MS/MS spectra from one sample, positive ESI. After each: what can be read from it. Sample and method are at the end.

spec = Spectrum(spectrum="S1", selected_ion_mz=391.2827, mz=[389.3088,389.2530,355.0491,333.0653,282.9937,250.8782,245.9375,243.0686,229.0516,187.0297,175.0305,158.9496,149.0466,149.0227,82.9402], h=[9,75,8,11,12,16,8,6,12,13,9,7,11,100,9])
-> Ion formula probably C24H39O4+. A better scan would help confirm this. Some main peaks are unassigned, so the spectrum may be mixed. Observed at 4.3 min.

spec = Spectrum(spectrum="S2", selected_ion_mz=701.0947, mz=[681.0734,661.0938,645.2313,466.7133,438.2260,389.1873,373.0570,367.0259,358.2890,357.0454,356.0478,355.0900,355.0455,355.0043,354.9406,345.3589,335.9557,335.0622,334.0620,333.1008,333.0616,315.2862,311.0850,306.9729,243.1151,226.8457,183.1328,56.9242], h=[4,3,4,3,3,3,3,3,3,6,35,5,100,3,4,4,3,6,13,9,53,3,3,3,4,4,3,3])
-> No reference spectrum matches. Ranked ion formulas (unconfirmed): C29H26NaO19+ (81% of fragment height). Observed at 4.3 min.

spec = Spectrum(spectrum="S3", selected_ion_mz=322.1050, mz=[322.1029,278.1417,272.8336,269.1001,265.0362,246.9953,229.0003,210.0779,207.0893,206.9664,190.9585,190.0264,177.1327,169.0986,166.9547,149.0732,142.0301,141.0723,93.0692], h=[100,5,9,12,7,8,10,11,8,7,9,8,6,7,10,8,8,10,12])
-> The ion is C17H17NNaO4+. This ion alone may not settle the call. Observed at 5.5 min.

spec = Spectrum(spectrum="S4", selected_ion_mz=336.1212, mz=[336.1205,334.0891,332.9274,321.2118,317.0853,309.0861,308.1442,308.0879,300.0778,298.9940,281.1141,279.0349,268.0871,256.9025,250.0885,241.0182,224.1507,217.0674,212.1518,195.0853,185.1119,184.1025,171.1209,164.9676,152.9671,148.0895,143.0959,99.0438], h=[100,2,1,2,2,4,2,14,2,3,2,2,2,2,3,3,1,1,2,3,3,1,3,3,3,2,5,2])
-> Ion formula probably C18H19NNaO4+. Observed at 5.9 min.

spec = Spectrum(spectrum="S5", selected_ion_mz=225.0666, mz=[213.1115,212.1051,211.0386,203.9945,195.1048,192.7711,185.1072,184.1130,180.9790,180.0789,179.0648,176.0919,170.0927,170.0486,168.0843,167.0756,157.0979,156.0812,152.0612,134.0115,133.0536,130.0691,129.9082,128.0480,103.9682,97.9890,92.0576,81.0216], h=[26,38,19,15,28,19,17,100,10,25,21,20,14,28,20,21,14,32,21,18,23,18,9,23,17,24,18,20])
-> Ion formula probably C13H9N2O2+. A better scan would help confirm this. Some main peaks are unassigned, so the spectrum may be mixed. Observed at 5.9 min.

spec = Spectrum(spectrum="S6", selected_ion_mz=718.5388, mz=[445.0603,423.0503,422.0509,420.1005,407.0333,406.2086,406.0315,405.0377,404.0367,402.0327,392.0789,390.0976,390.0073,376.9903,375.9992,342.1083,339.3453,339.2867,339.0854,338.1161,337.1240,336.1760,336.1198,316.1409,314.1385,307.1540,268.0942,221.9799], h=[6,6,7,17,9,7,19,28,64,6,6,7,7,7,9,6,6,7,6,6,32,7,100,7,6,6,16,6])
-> Ion formula probably C39H77NO8P+. Observed at 5.9 min.

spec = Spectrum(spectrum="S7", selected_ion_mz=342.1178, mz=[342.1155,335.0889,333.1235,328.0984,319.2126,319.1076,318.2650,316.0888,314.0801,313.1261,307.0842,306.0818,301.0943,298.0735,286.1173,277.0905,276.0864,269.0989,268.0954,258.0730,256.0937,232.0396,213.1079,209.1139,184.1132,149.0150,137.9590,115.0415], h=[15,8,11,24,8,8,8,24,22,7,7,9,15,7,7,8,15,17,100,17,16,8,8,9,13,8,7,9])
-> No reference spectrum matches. Ranked ion formulas (unconfirmed): C19H20NO3S+ (52% of fragment height). Observed at 5.9 min.

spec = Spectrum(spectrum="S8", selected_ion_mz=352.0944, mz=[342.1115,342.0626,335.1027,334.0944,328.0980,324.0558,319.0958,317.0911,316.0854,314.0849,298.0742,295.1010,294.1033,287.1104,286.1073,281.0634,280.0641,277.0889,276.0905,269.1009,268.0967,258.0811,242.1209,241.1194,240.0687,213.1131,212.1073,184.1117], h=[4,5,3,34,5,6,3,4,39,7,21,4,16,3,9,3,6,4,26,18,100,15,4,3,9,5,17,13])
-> [M+K]+ of C18H19NO4, probably Coumarin 314, CCOC(=O)c1cc2cc3c4c(c2oc1=O)CCCN4CCC3. Estimated probability 0.83. Observed at 5.9 min.
Chance of each structure for C18H19NO4 [M+K]+: Coumarin 314, CCOC(=O)c1cc2cc3c4c(c2oc1=O)CCCN4CCC3 (83%) | other (17%)
Assigned peaks: 286.1073 = C16H16NO4+ (loss of C2H3K) | 268.0967 = C16H14NO3+ (loss of C2H5KO) | 212.1073 = C14H14NO+ (loss of C4H5KO3) | 184.1117 = C13H14N+ (loss of C5H5KO4)

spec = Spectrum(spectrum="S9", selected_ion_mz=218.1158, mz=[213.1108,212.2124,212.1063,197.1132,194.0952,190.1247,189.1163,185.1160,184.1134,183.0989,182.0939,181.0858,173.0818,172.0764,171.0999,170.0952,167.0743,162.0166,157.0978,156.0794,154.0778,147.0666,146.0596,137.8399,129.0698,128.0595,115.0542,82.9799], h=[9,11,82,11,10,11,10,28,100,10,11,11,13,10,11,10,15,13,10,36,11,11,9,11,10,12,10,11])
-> Ion formula probably C13H16NO2+. A better scan would help confirm this. Observed at 6.0 min.

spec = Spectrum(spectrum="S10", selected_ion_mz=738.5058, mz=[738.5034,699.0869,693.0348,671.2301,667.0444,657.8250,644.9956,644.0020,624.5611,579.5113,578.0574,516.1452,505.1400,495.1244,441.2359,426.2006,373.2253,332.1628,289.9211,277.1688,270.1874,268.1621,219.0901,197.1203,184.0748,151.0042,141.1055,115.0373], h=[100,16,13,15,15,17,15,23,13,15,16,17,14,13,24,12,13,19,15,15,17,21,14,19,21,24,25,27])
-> Ion formula probably C41H73NO8P+. A better scan would help confirm this. Observed at 6.2 min.

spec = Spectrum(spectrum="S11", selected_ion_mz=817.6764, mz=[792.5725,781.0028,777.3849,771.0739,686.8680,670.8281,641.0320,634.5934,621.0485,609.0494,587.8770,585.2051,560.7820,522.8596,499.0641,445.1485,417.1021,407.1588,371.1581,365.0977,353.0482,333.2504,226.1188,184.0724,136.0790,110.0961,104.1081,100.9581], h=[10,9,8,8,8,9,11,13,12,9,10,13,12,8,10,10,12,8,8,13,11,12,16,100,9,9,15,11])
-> Ion formula probably C46H94N2O7P+. A better scan would help confirm this. Estimated probability 0.72. Observed at 6.6 min.
Assigned peaks: 226.1188 = C8H21NO4P+ | 184.0724 = C5H15NO4P+ | 110.0961 = C7H12N+ | 104.1081 = C5H14NO+

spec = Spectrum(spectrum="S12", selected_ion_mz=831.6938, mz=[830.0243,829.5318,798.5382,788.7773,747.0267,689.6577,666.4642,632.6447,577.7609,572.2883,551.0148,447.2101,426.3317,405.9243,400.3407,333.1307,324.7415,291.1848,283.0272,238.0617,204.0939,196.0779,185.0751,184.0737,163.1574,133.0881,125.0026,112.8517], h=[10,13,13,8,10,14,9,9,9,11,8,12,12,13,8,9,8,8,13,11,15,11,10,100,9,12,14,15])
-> Ion formula probably C47H96N2O7P+. Observed at 6.9 min.
Assigned peaks: 400.3407 = C23H46NO4+ | 238.0617 = C11H13NO3P+ | 184.0737 = C5H15NO4P+

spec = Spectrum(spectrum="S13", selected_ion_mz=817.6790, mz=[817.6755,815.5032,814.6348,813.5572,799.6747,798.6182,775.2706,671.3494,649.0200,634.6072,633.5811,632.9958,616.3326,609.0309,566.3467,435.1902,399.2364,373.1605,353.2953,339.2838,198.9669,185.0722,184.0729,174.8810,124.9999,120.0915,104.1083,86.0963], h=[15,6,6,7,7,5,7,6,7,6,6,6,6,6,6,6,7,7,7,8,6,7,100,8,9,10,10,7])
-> Ion formula probably C46H94N2O7P+. Estimated probability 0.74. Observed at 7.0 min.
Assigned peaks: 817.6755 = C46H94N2O7P+ precursor | 799.6747 = C46H92N2O6P+ (loss of H2O) | 184.0729 = C5H15NO4P+ | 124.9999 = C2H6O4P+ | 104.1083 = C5H14NO+ | 86.0963 = C5H12N+

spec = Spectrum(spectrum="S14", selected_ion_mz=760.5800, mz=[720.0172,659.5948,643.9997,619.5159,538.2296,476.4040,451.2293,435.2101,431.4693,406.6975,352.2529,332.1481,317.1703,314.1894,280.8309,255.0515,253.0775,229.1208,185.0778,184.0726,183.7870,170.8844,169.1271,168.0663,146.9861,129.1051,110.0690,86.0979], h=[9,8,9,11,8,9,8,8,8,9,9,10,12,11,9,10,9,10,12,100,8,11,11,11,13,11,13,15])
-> Tentatively the lipid PC 34:1 (C42H82NO8P, [M+H]+). A better scan would help confirm this. Estimated probability 0.67. Observed at 7.1 min.
Assigned peaks: 317.1703 = C12H30O7P+ | 184.0726 = C5H15NO4P+ | 168.0663 = C8H10NO3+

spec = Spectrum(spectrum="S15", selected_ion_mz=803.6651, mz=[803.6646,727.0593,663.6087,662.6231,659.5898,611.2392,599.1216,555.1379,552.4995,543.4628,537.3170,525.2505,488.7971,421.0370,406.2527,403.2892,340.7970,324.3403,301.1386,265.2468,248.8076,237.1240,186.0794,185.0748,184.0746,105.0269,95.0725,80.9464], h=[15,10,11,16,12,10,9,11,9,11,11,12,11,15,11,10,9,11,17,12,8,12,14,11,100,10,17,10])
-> Tentatively the lipid SM 40:0;O4 (C45H93N2O8P, [M+H-H2O]+). Estimated probability 0.57. Observed at 7.3 min.
Assigned peaks: 803.6646 = C45H92N2O7P+ precursor | 662.6231 = C39H85NO4P+ (loss of C6H7NO3) | 552.4995 = C34H66NO4+

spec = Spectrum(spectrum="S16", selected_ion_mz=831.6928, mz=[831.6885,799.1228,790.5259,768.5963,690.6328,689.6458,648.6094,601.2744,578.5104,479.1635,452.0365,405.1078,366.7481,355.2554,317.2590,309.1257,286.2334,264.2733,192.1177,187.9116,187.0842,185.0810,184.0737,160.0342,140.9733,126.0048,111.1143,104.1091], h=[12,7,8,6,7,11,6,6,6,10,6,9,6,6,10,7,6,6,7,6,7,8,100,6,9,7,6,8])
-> Ion formula probably C47H96N2O7P+. Estimated probability 0.74. Observed at 7.5 min.
Assigned peaks: 831.6885 = C47H96N2O7P+ precursor | 578.5104 = C36H68NO4+ | 187.0842 = C4H16N2O4P+ | 185.0810 = C9H13O4+ | 184.0737 = C5H15NO4P+

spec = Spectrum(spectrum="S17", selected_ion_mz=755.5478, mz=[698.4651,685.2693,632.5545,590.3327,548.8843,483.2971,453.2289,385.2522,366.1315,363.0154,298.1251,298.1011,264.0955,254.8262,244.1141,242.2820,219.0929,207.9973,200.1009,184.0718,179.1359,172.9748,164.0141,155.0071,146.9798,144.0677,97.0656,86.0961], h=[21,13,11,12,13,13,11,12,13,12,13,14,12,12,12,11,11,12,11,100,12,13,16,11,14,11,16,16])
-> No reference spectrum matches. No formula scored well. Fragments with one fitting formula: 97.0656 C6H9O+, 86.0961 C5H12N+. Observed at 7.6 min.

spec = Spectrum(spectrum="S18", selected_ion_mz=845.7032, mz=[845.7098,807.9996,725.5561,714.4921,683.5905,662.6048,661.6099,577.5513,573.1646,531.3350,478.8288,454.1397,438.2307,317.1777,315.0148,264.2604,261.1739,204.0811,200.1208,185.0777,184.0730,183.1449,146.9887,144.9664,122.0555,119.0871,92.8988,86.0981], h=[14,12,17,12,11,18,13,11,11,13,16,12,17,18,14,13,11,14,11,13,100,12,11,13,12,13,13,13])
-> Ion formula probably C48H98N2O7P+. A better scan would help confirm this. Observed at 8.4 min.

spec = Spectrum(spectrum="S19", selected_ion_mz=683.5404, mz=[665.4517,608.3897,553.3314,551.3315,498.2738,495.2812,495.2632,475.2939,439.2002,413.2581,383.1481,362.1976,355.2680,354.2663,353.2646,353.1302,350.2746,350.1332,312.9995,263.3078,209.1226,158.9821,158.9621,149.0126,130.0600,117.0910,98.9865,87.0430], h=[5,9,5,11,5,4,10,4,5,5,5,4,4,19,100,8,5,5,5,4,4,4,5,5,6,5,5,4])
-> The ion is C38H76NaO8+. A better scan would help confirm this. Estimated probability 0.93. Observed at 8.4 min.
Assigned peaks: 353.2646 = C19H38NaO4+ | 117.0910 = C6H13O2+ | 87.0430 = C4H7O2+

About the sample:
Instrument: maXis
Preparation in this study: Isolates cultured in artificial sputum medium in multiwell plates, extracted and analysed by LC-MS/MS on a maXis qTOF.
Run details: run type: pooled QC
Dataset: CF Strains ASM Media
